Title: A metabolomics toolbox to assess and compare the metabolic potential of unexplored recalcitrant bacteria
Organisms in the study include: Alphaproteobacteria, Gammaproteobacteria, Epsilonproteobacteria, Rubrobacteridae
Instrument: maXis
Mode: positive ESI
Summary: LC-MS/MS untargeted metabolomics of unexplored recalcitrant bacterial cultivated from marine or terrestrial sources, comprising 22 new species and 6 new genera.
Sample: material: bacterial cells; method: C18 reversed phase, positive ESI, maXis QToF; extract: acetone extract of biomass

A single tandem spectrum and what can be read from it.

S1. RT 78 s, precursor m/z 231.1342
S [over 30%]: m/z 213.124 [C10H17N2O3+ (loss of H2O)]; 231.134 [precursor]
M [5 to 30%]: m/z 88.075 [C4H10NO+]; 101.024 [C4H5O3+]; 131.118 [C6H15N2O+]; 185.129 [C9H17N2O2+ (loss of CH2O2)]; 188.091 [C8H14NO4+ (loss of C2H5N)]; 214.126
W [up to 5%]: m/z 126.055 [C6H8NO2+]; 129.102 [C6H13N2O+]; 170.081 [C8H12NO3+ (loss of C2H7NO)]
Call: [M+H]+ of C10H18N2O4, probably 4-[4-(2-hydroxyethyl)piperazin-1-yl]-4-oxobutanoic acid, O=C(O)CCC(=O)N1CCN(CCO)CC1. Likely class: Fatty Acyls. Estimated probability 0.75.
Possible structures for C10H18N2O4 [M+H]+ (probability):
4-[4-(2-hydroxyethyl)piperazin-1-yl]-4-oxobutanoic acid, O=C(O)CCC(=O)N1CCN(CCO)CC1 0.75
not listed 0.25
